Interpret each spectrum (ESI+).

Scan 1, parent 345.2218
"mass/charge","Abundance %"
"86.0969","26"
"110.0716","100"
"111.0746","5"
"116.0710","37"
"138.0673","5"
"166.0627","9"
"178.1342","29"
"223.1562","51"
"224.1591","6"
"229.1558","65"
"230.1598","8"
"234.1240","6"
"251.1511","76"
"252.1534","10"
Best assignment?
Probably not a sample metabolite as such: magnesium adduct ion, MgC13H34N2O5Na+. Confidence 0.51. tR 159 s.

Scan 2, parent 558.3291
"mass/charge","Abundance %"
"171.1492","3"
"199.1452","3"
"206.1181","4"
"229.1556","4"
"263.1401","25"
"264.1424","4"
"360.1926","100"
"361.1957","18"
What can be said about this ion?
Likely CC(C)C(N)C(=O)NC(C(=O)N1CCCC1C(=O)N1CCCC1C(=O)NC(Cc1ccccc1)C(=O)O)C(C)C or a close isomer (C29H43N5O6, [M+H]+). Confidence 0.77. tR 159 s.
Peaks:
- 263.1401 C14H19N2O3+
- 360.1926 C19H26N3O4+
Possible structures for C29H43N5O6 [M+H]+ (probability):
- CC(C)C(N)C(=O)NC(C(=O)N1CCCC1C(=O)N1CCCC1C(=O)NC(Cc1ccccc1)C(=O)O)C(C)C: 77%
- something else: 23%

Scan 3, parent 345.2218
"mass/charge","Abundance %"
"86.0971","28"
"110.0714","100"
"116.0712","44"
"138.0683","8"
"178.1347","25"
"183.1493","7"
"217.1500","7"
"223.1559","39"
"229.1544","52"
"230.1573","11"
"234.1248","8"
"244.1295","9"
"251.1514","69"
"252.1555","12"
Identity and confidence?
Probably not a sample metabolite as such: magnesium adduct ion, MgC13H34N2O5Na+. Confidence 0.51. tR 160 s.

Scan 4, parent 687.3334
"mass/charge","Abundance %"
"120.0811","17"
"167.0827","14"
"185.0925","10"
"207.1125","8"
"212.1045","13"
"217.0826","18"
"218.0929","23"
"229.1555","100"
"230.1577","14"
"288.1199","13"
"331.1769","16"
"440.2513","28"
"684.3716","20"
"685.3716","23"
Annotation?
By mass alone: 120.0811 C8H10N+. Commonly read as 120.0811 (phenylalanine immonium), though other structures fit. tR 162 s.

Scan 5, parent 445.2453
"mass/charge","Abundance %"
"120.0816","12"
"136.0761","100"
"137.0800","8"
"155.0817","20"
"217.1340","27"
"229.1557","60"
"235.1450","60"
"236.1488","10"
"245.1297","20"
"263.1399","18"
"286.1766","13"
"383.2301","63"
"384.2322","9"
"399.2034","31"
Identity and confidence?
Losses from the precursor: C2H6O to 399.2034. By mass alone: 136.0761 C8H10NO+, 120.0816 C8H10N+. Commonly read as 136.0761 (tyrosine immonium), though other structures fit. tR 166 s.

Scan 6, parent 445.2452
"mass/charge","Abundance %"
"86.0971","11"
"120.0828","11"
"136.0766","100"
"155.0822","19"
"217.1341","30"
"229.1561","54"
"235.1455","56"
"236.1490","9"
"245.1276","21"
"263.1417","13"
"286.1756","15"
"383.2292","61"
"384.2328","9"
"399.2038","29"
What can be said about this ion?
Losses from the precursor: C2H6O to 399.2038. By mass alone: 86.0971 C5H12N+. tR 168 s.

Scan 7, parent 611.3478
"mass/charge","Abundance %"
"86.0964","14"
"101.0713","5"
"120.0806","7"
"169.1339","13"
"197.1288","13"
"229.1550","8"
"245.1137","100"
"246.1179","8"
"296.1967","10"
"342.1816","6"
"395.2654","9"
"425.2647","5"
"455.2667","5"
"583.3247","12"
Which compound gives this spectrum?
By mass alone: 169.1339 C9H17N2O+, 120.0806 C8H10N+, 101.0713 C4H9N2O+, 86.0964 C5H12N+. tR 169 s.

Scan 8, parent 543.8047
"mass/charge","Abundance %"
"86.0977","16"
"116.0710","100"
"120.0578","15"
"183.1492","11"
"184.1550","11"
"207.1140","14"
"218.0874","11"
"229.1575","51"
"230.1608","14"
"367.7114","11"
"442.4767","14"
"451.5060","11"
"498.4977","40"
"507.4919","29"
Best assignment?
By mass alone: 116.0710 C5H10NO2+. tR 181 s.

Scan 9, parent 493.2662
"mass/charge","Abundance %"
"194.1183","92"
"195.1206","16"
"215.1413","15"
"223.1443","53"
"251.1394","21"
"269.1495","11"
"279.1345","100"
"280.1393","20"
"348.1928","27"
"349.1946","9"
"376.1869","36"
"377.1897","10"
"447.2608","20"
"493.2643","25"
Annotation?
Ion C24H37N4O7+, likely [M+H]+ of C24H36N4O7; structure open. Confidence 0.87. tR 182 s.
Peaks:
- 194.1183 C11H16NO2+
- 223.1443 C12H19N2O2+
- 251.1394 C13H19N2O3+
- 269.1495 C13H21N2O4+
- 279.1345 C14H19N2O4+
- 376.1869 C19H26N3O5+
- 447.2608 C23H35N4O5+
- 493.2643 C24H37N4O7+ precursor

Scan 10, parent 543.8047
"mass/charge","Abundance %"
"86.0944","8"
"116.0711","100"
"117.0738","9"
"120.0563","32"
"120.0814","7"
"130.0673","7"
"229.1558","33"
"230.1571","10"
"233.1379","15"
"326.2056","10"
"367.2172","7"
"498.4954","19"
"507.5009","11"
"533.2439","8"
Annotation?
By mass alone: 120.0814 C8H10N+, 116.0711 C5H10NO2+. tR 182 s.

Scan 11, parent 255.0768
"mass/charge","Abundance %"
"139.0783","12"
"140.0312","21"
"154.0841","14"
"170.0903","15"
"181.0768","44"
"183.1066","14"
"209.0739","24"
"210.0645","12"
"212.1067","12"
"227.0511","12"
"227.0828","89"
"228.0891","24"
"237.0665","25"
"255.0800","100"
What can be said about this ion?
Losses from the precursor: H2O to 237.0665, C2H2O3 to 181.0768. Candidate ion formulas, none certain: C12H16O4P+ 0.34. tR 189 s.

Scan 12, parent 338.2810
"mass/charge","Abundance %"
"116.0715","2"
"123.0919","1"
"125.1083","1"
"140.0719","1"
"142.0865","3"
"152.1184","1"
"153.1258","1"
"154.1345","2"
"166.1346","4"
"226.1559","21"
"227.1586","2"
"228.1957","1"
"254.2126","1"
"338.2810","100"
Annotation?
Ion formula probably C19H36N3O2+. Confidence 0.58. tR 192 s.
Peaks:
- 116.0715 C5H10NO2+
- 142.0865 C7H12NO2+
- 226.1559 C11H20N3O2+
- 338.2810 C19H36N3O2+ precursor

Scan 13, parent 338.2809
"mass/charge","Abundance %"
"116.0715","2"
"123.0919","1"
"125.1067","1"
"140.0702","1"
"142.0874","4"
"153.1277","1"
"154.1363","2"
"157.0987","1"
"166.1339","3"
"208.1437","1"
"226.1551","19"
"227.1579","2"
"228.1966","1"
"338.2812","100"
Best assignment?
Ion formula probably C19H36N3O2+. Confidence 0.58. tR 193 s.
Peaks:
- 125.1067 C7H13N2+
- 153.1277 C10H17O+
- 166.1339 C9H16N3+
- 226.1551 C11H20N3O2+
- 228.1966 C13H26NO2+
- 338.2812 C19H36N3O2+ precursor

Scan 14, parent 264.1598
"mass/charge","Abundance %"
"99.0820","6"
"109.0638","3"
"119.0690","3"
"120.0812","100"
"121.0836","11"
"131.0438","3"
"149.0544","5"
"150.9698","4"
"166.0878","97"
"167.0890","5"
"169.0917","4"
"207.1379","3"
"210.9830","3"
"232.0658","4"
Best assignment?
Composition C15H22NO3+; not identified further. This scan alone may not settle the call. tR 194 s.

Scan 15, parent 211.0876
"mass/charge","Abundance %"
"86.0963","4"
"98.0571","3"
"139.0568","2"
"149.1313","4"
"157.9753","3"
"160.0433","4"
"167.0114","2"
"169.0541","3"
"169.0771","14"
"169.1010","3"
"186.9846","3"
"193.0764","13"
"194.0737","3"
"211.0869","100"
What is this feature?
Composition C13H11N2O+; not identified further. This scan alone may not settle the call. tR 198 s.

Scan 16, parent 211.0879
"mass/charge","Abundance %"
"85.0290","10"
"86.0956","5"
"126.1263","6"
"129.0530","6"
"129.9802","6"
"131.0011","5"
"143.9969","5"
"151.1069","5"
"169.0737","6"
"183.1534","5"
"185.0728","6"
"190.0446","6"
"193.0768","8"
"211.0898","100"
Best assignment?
Losses from the precursor: H2O to 193.0768. By mass alone: 86.0956 C5H12N+. Commonly read as 86.0956 (leucine or isoleucine immonium), though other structures fit. tR 200 s.

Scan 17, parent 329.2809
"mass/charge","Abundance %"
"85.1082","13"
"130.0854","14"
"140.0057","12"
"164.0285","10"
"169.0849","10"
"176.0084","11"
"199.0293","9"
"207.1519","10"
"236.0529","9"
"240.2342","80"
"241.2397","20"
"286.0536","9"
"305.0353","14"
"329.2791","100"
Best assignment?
Ion formula probably C18H37N2O3+. This scan alone may not settle the call. tR 200 s.

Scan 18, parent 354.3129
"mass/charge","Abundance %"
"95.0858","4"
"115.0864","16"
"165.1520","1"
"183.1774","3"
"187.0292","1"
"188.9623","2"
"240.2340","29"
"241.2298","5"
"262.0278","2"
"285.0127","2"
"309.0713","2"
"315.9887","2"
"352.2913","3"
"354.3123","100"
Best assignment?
By mass alone: 115.0864 C5H11N2O+, 95.0858 C7H11+. tR 204 s.

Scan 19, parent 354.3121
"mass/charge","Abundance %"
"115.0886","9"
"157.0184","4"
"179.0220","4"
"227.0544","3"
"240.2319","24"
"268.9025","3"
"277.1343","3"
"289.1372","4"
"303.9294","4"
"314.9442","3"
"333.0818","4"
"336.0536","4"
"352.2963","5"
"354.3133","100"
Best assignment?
Not annotated. tR 207 s.

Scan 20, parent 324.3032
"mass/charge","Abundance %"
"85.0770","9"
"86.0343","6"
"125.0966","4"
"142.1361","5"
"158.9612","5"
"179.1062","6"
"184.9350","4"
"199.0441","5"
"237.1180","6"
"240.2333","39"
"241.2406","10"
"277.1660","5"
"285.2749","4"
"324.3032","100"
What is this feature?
By mass alone: 125.0966 C8H13O+, 85.0770 C4H9N2+. tR 207 s.

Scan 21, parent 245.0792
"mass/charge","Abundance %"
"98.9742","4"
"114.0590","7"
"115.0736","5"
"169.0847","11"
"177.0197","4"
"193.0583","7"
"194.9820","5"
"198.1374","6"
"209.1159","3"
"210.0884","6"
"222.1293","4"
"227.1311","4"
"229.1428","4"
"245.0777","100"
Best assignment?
Ion formula probably C12H14NaO4+. This scan alone may not settle the call. tR 212 s.

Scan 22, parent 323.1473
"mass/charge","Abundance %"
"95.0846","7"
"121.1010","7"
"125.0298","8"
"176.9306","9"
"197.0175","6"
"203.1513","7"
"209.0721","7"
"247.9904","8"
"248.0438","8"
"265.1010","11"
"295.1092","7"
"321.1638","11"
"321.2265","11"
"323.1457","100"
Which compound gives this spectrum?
Ion formula probably C15H24NaO6+. This ion alone may not settle the call. tR 222 s.

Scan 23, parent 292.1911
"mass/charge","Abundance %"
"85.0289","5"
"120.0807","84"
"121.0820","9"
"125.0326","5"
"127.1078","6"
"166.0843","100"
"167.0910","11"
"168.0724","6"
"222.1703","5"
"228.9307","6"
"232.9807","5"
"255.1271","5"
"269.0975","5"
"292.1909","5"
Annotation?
Composition C17H26NO3+; not identified further. This scan alone may not settle the call. Some main peaks are unassigned, so the spectrum may be mixed. tR 227 s.

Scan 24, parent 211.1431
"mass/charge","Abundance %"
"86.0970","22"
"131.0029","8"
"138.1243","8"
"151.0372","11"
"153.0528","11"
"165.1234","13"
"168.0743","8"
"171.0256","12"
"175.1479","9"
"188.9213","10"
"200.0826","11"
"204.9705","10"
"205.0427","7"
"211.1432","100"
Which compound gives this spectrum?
Composition C11H19N2O2+; not identified further. This scan alone may not settle the call. tR 244 s.

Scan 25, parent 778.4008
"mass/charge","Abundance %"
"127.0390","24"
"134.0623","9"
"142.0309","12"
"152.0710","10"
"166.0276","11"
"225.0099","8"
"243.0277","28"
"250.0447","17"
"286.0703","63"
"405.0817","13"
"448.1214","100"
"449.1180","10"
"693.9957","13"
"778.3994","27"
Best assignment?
By mass alone: 152.0710 C8H10NO2+. tR 249 s.

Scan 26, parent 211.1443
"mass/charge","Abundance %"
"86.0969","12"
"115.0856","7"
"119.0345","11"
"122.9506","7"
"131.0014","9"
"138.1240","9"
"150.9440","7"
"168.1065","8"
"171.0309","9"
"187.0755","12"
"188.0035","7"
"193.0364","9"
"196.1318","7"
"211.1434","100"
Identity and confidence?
Ion formula probably C11H19N2O2+. tR 250 s.

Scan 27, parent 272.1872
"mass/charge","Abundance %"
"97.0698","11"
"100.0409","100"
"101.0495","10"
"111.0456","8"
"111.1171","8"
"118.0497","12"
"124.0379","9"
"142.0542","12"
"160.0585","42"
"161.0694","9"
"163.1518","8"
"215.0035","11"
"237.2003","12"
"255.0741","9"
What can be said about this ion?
Ion formula probably C14H26NO4+. This scan alone may not settle the call. Some main peaks are unassigned, so the spectrum may be mixed. tR 259 s.

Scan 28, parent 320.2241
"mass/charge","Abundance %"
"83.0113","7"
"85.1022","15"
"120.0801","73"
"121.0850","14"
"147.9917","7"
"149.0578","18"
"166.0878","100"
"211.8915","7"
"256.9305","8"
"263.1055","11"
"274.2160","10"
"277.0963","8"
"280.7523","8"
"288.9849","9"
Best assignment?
Ion C19H30NO3+, likely [M+H]+ of C19H29NO3; structure open. tR 269 s.

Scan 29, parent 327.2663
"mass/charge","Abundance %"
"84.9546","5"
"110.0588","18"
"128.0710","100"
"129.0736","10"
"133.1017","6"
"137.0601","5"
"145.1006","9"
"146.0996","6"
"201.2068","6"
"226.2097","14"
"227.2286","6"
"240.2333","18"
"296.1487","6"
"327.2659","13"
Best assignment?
Ion C18H35N2O3+, likely [M+H]+ of C18H34N2O3; structure open. This scan alone may not settle the call. Confidence 0.75. tR 278 s.
Peaks:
- 110.0588 C6H8NO+
- 128.0710 C6H10NO2+
- 133.1017 C10H13+
- 137.0601 C8H9O2+
- 145.1006 C11H13+
- 240.2333 C15H30NO+
- 327.2659 C18H35N2O3+ precursor

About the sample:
Study organism: Homo sapiens
Acquired on: maXis
Method: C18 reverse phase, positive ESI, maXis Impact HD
Setting: anaerobic
Strain: Coprobacillus sp. 8 2 54BFAA
Material: culture supernatant
Medium: tryptic soy broth
Extract: SPE, 100% methanol elution
Dataset: HMP cultures full set
MassIVE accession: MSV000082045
